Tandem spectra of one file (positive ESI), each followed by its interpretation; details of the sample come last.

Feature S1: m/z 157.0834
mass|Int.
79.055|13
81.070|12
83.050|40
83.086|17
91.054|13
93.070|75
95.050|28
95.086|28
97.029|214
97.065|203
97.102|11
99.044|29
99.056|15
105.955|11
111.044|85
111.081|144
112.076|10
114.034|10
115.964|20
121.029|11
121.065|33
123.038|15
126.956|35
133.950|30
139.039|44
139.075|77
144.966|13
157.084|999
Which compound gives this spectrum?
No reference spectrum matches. No confident formula. By mass alone: 111.044 C6H7O2+, 99.056 C4H7N2O+, 99.044 C5H7O2+, 97.029 C5H5O2+, 83.050 C5H7O+. Observed at 113 s.

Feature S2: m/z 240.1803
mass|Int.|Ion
87.045|23|
88.022|62|
89.060|474|C4H9O2+
103.039|999|C4H7O3+
107.071|38|
121.050|69|C4H9O4+
133.086|265|
134.027|108|
147.065|51|
151.096|53|C6H15O4+ loss of C4H11NO
165.076|138|
177.076|64|
177.112|57|C8H17O4+ loss of C2H9NO
195.123|851|C8H19O5+ loss of C2H7N
223.081|46|
Best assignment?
Likely formula C10H22O5 ([M+NH4]+, ion C10H26NO5+). Estimated probability 0.80. Observed at 118 s.

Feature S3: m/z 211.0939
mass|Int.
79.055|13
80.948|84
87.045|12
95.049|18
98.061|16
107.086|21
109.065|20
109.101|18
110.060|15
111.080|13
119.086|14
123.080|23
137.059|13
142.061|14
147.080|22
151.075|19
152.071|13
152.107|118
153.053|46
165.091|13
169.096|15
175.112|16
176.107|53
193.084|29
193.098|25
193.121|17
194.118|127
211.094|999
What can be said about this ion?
Ion formula probably C9H16NaO4+. This spectrum alone may not be enough to confirm it. Observed at 127 s.

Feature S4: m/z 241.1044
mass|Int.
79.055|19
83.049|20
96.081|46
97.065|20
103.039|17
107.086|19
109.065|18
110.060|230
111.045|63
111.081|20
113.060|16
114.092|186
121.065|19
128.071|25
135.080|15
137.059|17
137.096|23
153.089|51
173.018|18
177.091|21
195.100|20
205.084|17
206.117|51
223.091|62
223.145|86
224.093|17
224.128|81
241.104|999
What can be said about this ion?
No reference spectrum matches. No confident formula. By mass alone: 113.060 C6H9O2+, 111.081 C7H11O+, 110.060 C6H8NO+, 103.039 C4H7O3+, 97.065 C6H9O+, 83.049 C5H7O+, 79.055 C6H7+. Observed at 132 s.

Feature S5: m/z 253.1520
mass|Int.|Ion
87.045|25|C4H7O2+
89.060|46|
103.039|74|C4H7O3+
103.076|10|C5H11O2+
107.070|7|
121.086|15|
131.070|20|C6H11O3+
133.086|34|
137.046|165|
141.055|9|C7H9O3+
179.107|7|C11H15O2+ loss of H7N2NaO
195.063|8|
197.117|15|C11H17O3+ loss of H5N2Na
207.122|11|
225.005|6|
235.113|5|
235.142|6|
253.152|999|C11H22N2NaO3+ (precursor)
Best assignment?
Likely formula C11H22N2O3 ([M+Na]+, ion C11H22N2NaO3+). Likely class: Carboxylic acids and derivatives. This scan alone may not settle the call. Estimated probability 0.92. Observed at 139 s.

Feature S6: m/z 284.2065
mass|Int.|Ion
87.045|235|C4H7O2+
89.060|482|C4H9O2+
99.044|30|
103.039|999|C4H7O3+
103.076|355|C5H11O2+
107.071|45|C4H11O3+
119.070|156|C5H11O3+
133.086|388|C6H13O3+
147.065|159|C6H11O4+
151.096|42|C6H15O4+
163.096|70|
165.076|31|
177.112|64|
191.092|119|
195.123|29|
209.102|28|
221.102|487|
239.149|874|C10H23O6+ loss of C2H7N
267.107|109|
Which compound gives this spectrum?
Likely formula C12H26O6 ([M+NH4]+, ion C12H30NO6+). Estimated probability 0.89. Observed at 148 s.

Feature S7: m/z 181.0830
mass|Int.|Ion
79.055|108|C6H7+
81.034|83|C5H5O+
91.055|42|C7H7+ loss of CH7NaO3
93.070|52|C7H9+ loss of CH5NaO3
95.050|21|
107.050|28|
107.086|96|C8H11+ loss of H3NaO3
111.969|76|
117.070|106|
121.065|36|
121.102|27|
123.042|999|C5H8NaO2+ loss of C3H6O
123.081|49|
129.979|34|
135.080|874|
139.075|22|
139.095|22|
157.974|21|
163.075|109|
163.123|51|
181.084|686|C8H14NaO3+ (precursor)
Best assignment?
Ion formula probably C8H14NaO3+. Estimated probability 0.64. Observed at 150 s.
Ranked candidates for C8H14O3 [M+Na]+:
  1-hydroxypropyl 2-methylbut-2-enoate, CC=C(C)C(=O)OC(O)CC, p=0.31
  1-hydroxypropyl 3-methylbut-2-enoate, CCC(O)OC(=O)C=C(C)C, p=0.12
  other, p=0.57

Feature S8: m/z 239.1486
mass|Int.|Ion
84.960|21|
89.060|999|C4H9O2+ (piece *CCOCCO)
107.071|20|
133.086|456|C6H13O3+ (piece *CCOCCOCCO)
151.097|24|
166.123|35|
177.112|36|
195.122|27|
216.054|62|
221.077|44|
239.148|92|C10H23O6+ (precursor)
What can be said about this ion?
[M+H]+ of C10H22O6, probably pentaethylene glycol, OCCOCCOCCOCCOCCO. Likely class: Organooxygen compounds. Estimated probability 0.84. Observed at 152 s.
Ranked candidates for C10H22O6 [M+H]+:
  pentaethylene glycol, OCCOCCOCCOCCOCCO, p=0.84
  other, p=0.16

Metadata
Source given for the study: environmental samples
Instrument: Q Exactive
Method: positive mode
Data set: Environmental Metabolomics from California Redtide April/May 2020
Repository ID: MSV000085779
